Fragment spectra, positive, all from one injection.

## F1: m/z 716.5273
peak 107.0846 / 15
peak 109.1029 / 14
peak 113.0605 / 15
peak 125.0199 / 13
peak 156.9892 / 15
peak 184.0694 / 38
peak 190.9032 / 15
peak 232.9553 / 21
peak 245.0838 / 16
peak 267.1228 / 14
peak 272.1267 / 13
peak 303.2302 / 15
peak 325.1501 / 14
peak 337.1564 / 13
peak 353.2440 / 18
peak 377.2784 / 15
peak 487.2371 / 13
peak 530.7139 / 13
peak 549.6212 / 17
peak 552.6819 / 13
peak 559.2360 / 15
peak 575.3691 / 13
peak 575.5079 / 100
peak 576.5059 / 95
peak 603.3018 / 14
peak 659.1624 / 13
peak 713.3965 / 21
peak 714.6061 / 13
Mass differences fit C2H8NO4P to 575.5079. Retention 858 s.

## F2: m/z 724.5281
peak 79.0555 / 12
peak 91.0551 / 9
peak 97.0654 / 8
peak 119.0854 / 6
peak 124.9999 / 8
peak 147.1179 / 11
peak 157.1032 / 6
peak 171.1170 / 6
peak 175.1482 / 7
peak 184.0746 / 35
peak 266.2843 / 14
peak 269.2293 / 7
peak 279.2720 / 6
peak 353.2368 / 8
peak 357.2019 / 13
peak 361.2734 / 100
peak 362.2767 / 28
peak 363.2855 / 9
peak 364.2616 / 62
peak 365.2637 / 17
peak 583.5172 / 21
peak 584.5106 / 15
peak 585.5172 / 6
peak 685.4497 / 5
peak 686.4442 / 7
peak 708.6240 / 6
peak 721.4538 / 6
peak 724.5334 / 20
C41H75NO7P+; most likely C41H74NO7P as [M+H]+. No structure assigned. Class: Glycerophospholipids. Confidence 0.88. Retention 862 s.
Peak assignments: 91.0551 C7H7+; 97.0654 C6H9O+; 119.0854 C9H11+; 124.9999 C2H6O4P+; 171.1170 C13H15+; 175.1482 C13H19+; 266.2843 C18H36N+; 361.2734 C23H37O3+; 364.2616 C18H39NO4P+; 724.5334 C41H75NO7P+ (precursor)

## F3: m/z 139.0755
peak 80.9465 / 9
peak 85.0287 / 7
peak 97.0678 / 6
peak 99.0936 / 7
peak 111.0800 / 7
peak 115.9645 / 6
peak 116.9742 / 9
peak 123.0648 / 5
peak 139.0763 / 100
Best ion formula, uncertain: C8H11O2+. Retention 853 s.

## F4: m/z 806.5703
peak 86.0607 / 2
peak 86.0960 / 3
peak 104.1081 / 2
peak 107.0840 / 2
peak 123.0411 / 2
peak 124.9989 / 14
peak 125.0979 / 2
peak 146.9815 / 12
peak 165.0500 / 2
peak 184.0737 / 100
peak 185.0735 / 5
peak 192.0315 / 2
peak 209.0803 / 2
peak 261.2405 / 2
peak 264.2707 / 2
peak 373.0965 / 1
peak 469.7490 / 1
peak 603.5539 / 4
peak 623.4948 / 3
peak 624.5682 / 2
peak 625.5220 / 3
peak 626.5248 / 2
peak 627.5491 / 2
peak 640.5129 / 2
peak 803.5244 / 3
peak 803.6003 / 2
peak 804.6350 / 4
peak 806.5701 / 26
C46H81NO8P+; most likely C46H80NO8P as [M+H]+. No structure assigned. Class: Glycerophospholipids. Confidence 0.89. Retention 851 s.
Peak assignments: 124.9989 C2H6O4P+; 184.0737 C5H15NO4P+; 806.5701 C46H81NO8P+ (precursor)

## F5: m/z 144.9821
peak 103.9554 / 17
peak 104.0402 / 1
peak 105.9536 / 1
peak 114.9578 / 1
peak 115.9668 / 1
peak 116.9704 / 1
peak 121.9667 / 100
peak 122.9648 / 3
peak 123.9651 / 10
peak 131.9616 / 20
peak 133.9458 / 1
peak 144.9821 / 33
Reads as inorganic or metal-containing ion. Confidence 0.80. Retention 849 s.

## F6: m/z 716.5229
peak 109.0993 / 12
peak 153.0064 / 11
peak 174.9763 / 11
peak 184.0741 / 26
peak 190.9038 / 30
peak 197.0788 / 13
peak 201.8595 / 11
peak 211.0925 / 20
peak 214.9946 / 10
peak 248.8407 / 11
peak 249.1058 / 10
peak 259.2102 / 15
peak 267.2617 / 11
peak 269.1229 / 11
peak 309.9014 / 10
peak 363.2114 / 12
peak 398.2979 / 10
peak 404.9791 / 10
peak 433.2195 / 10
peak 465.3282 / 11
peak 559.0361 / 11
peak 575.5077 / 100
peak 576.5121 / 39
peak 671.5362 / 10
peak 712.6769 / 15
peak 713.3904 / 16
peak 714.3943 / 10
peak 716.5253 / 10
Ion formula C39H75NO8P+; adduct and structure open. Retention 857 s.

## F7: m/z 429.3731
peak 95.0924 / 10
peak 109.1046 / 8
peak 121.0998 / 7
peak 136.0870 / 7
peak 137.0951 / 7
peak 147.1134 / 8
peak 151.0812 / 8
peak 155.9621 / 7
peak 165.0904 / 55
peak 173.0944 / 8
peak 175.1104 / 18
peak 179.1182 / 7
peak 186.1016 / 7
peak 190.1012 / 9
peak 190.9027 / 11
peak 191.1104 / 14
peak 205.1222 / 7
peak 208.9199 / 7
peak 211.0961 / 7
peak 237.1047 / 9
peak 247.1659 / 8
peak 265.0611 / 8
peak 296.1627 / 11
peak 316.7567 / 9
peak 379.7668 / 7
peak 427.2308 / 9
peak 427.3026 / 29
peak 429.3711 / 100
Best ion formula, uncertain: C29H49O2+. Retention 848 s.

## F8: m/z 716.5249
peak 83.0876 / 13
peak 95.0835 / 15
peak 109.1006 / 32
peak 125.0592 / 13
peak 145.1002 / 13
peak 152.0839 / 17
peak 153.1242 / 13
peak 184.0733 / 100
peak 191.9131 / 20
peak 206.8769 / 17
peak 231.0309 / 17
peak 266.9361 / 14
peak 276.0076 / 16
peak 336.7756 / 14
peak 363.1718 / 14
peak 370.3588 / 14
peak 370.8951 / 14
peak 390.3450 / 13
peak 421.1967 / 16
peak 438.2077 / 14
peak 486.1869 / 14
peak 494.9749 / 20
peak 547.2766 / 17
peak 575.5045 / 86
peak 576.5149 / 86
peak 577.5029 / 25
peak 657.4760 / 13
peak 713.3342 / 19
Best ion formula, uncertain: C39H75NO8P+. Retention 853 s.

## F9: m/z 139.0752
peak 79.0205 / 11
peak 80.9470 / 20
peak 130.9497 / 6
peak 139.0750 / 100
Best ion formula, uncertain: C8H11O2+. Retention 859 s.

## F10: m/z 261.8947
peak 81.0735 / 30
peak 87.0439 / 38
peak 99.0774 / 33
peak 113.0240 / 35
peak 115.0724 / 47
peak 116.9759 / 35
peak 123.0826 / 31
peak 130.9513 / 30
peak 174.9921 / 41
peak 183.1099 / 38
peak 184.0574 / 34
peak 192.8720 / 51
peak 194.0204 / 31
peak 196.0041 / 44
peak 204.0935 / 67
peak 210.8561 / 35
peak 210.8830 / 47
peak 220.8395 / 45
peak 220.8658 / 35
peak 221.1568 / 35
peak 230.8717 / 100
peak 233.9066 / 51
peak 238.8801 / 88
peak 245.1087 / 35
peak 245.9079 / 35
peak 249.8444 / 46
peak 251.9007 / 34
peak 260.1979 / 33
No confident match or formula. Retention 850 s.

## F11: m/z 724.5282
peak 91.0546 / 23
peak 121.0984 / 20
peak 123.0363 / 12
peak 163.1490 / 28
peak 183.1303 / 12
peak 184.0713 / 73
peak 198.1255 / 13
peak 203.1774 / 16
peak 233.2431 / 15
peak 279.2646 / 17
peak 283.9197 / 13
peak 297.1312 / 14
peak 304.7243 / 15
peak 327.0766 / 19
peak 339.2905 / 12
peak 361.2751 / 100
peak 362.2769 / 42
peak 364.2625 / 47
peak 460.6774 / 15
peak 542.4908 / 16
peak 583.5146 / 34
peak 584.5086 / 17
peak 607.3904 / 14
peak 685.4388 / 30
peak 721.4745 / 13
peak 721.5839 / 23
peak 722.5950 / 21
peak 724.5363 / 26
Ion formula C41H75NO7P+; adduct and structure open. Retention 855 s.

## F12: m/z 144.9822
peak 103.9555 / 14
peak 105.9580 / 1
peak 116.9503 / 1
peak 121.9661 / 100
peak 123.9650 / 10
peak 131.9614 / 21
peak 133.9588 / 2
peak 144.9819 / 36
Reads as inorganic or metal-containing ion. Confidence 0.80. Retention 852 s.

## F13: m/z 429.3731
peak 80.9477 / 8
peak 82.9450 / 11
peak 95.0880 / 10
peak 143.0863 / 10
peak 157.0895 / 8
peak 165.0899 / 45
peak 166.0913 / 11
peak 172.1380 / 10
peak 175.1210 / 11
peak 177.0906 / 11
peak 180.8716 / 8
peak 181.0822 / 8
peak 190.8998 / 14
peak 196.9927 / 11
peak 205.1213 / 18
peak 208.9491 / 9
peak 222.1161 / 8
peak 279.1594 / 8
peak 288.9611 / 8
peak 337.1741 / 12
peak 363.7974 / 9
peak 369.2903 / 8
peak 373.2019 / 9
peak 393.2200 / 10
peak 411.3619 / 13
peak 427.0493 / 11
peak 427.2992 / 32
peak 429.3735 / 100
Best ion formula, uncertain: C29H49O2+. Retention 851 s.

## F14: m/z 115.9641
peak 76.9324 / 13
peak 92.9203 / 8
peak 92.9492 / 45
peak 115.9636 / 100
Reads as inorganic or metal-containing ion. This scan alone may not settle the call. Confidence 0.78. Retention 860 s.

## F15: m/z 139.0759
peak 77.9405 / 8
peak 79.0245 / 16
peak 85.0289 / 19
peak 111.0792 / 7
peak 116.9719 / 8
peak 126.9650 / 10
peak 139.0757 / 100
Best ion formula, uncertain: C8H11O2+. This scan alone may not settle the call. Retention 856 s.

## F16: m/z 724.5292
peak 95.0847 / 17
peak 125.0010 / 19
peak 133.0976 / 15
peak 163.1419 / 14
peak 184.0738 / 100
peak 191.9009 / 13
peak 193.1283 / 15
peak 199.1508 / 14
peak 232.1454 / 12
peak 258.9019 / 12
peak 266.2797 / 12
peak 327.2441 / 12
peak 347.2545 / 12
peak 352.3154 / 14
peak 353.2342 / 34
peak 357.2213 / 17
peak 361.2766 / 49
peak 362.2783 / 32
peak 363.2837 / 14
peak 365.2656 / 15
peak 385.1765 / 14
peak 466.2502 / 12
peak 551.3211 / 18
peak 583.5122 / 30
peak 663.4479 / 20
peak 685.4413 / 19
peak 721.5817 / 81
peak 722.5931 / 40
Ion formula C41H75NO7P+; adduct and structure open. This scan alone may not settle the call. Retention 852 s.

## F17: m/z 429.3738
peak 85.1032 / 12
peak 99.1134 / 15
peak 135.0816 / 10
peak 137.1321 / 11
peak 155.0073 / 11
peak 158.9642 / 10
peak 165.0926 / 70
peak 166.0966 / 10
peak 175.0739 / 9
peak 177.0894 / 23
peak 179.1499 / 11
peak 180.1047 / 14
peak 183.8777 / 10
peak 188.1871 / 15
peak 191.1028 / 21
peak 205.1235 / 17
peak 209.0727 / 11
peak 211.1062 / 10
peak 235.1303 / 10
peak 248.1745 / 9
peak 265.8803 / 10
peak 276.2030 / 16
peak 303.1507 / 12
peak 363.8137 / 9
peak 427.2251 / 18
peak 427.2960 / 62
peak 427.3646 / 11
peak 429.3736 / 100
Ion formula C29H49O2+; adduct and structure open. This scan alone may not settle the call. Much of the strong signal is not assigned to this ion. Retention 857 s.

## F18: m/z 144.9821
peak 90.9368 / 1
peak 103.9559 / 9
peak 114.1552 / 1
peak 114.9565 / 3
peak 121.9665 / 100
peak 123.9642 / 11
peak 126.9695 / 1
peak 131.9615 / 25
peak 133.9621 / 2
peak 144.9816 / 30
Reads as inorganic or metal-containing ion. Confidence 0.80. Retention 850 s.

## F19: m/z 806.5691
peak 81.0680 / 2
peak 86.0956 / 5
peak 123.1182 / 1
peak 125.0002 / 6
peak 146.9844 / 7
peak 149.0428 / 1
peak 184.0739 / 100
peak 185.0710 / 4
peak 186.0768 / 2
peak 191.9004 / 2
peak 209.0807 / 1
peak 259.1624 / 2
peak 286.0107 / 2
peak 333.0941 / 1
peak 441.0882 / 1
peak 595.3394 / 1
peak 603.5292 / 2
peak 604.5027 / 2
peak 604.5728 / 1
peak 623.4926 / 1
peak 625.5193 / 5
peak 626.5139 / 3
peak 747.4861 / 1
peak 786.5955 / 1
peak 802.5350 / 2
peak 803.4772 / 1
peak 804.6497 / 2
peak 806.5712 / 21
C46H81NO8P+; most likely C46H80NO8P as [M+H]+. No structure assigned. Class: Glycerophospholipids. This scan alone may not settle the call. Confidence 0.88. Retention 849 s.
Peak assignments: 86.0956 C5H12N+; 125.0002 C2H6O4P+; 146.9844 C4H4O4P+; 184.0739 C5H15NO4P+; 625.5193 C41H69O4+; 806.5712 C46H81NO8P+ (precursor)

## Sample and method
Species: Homo sapiens
MS platform: maXis 4G
Study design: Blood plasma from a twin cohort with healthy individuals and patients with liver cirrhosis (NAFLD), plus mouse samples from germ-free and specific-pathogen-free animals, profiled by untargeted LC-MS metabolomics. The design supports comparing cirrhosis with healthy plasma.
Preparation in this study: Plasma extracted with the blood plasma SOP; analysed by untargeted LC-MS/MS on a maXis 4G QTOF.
Material: blood plasma
Clinical group: healthy
Dataset: Nobel twin study blood plasma
